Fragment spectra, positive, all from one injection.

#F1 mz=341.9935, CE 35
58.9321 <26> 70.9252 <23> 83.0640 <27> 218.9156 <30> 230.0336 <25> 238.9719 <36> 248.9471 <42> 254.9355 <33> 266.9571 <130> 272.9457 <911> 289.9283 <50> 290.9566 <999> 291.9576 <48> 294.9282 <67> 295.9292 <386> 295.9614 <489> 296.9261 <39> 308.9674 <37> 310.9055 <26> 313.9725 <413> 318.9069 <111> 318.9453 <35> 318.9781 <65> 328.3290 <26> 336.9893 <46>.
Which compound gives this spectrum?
Likely inorganic or metal-containing ion. RT = 15.4 min

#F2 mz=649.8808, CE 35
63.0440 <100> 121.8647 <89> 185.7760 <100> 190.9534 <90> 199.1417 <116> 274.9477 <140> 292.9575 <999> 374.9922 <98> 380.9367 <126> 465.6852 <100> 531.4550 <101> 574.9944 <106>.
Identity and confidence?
Likely inorganic or metal-containing ion. RT = 16.4 min

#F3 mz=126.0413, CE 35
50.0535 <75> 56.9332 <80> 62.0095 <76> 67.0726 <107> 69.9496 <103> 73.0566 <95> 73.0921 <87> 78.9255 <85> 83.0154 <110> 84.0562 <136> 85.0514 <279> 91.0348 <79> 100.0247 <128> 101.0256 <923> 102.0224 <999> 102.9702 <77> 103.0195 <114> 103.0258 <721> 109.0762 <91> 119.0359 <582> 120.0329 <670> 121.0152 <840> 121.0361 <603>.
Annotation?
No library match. No formula scored well. RT = 16.7 min

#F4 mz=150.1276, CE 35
108.9043 <5> 118.0348 <5> 121.0886 <9>[C8H11N+•] 127.0352 <6> 128.0194 <10> 135.1044 <22>[C9H13N+•] 150.1277 <999>[precursor].
Annotation?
Ion formula C10H16N+; adduct and structure open. A better scan would help confirm this. RT = 15.2 min

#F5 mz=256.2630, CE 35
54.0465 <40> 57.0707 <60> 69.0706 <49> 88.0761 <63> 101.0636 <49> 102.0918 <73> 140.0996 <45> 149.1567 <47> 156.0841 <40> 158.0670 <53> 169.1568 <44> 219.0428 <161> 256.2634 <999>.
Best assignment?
Tentative composition C16H34NO+. A better scan would help confirm this. RT = 14.9 min

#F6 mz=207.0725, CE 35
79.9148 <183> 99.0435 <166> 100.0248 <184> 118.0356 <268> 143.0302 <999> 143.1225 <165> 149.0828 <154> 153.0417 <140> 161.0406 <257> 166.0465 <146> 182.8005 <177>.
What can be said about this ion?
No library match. No formula scored well. Mass differences fit 3 H2O to 153.0417. RT = 16.5 min

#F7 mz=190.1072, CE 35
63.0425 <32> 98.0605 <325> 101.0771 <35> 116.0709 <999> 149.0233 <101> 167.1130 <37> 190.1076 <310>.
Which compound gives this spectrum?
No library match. No formula scored well. By mass alone: 116.0709 C5H10NO2+, 98.0605 C5H8NO+. RT = 15.8 min

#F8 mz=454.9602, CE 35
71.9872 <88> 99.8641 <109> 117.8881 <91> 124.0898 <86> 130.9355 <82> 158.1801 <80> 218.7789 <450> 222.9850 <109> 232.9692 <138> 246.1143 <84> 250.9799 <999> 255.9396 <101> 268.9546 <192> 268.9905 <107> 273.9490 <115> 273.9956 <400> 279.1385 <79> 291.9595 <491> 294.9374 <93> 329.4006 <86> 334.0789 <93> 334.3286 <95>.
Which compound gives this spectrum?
Likely inorganic or metal-containing ion. RT = 16.4 min

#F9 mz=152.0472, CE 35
58.0659 <151>[C3H8N+ (C3H3KO lost)] 59.0737 <257> 85.0331 <6> 101.0255 <8> 123.0186 <7> 129.0149 <8> 129.0203 <17> 147.0308 <11> 152.0472 <999>[precursor].
Best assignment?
Ion C6H11KNO+, likely [M+K]+ of C6H11NO; structure open. This ion alone may not settle the call. RT = 15.4 min

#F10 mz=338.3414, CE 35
55.0550 <77>[C4H7+] 57.0707 <180>[C4H9+] 67.0548 <56>[C5H7+] 69.0706 <291>[C5H9+] 71.0862 <193>[C5H11+] 81.0705 <150>[C6H9+] 83.0861 <292>[C6H11+] 85.1018 <86>[C6H13+] 86.0605 <35>[C4H8NO+] 93.0703 <71>[C7H9+] 95.0860 <174>[C7H11+] 97.0651 <64>[C6H9O+] 97.1017 <254>[C7H13+] 100.0762 <85>[C5H10NO+] 107.0857 <77>[C8H11+] 109.1015 <101>[C8H13+] 111.0807 <56>[C7H11O+] 111.1172 <103>[C8H15+] 114.0918 <89>[C6H12NO+] 121.1013 <98>[C9H13+] 123.1170 <75>[C9H15+] 125.0963 <46>[C8H13O+] 125.1324 <34>[C9H17+] 128.1071 <58>[C7H14NO+] 135.1170 <108>[C10H15+] 139.1118 <30>[C9H15O+ (C13H29N lost)] 142.1227 <33>[C8H16NO+ (C14H28 lost)] 149.1324 <50>[C11H17+ (C11H27NO lost)] 170.1539 <31>[C10H20NO+ (C12H24 lost)] 177.1637 <46>[C13H21+ (C9H23NO lost)] 216.8428 <76> 216.8553 <31> 303.3047 <121>[C22H39+ (H2O + NH3 lost)] 321.3154 <241>[C22H41O+ (NH3 lost)] 328.8997 <47> 338.3415 <999>[precursor].
Annotation?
Probably FA 22:1 amide, C22H43NO, as [M+H]+. RT = 15.5 min

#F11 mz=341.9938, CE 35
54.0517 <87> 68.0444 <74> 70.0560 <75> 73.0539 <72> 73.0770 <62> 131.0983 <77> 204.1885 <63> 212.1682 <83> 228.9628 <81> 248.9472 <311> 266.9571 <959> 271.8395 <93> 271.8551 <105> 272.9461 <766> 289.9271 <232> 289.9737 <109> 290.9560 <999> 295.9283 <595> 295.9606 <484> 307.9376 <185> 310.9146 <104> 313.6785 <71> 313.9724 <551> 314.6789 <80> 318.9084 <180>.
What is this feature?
Likely inorganic or metal-containing ion. RT = 16.6 min

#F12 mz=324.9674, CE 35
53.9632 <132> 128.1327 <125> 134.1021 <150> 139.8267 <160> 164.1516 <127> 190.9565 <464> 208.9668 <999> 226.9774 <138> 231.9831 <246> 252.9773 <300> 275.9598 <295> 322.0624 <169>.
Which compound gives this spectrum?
Likely inorganic or metal-containing ion. RT = 16.0 min

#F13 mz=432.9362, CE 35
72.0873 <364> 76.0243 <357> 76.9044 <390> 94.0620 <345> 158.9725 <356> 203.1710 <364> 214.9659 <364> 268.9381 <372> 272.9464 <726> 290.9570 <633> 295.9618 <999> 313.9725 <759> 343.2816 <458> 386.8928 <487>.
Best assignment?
Likely inorganic or metal-containing ion. RT = 15.5 min

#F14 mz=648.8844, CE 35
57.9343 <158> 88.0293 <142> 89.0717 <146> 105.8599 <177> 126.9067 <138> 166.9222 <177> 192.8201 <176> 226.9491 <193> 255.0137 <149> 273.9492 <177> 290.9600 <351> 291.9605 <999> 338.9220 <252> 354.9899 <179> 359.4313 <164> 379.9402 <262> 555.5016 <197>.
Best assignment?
Likely inorganic or metal-containing ion. RT = 16.6 min

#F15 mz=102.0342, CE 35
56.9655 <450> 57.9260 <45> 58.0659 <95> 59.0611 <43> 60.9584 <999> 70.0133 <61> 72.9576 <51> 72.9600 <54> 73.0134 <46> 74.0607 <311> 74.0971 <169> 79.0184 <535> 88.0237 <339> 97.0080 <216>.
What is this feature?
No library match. No formula scored well. RT = 15.6 min

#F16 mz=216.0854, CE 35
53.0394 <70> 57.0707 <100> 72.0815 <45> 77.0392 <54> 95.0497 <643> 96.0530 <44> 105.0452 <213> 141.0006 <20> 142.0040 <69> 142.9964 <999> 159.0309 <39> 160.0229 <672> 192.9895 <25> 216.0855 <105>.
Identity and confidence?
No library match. Ranked ion formulas (unconfirmed): C8H11N5NaO+, score 0.09. Mass differences fit C4H8 to 160.0229. By mass alone: 105.0452 C6H5N2+, 95.0497 C6H7O+, 77.0392 C6H5+. RT = 15.1 min

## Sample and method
Mass spectrometer: Q Exactive
Study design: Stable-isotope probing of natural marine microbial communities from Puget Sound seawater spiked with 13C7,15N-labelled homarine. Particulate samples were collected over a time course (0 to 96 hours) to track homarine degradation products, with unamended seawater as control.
Method: HILIC positive mode DDA
Run type: pooled QC
Sample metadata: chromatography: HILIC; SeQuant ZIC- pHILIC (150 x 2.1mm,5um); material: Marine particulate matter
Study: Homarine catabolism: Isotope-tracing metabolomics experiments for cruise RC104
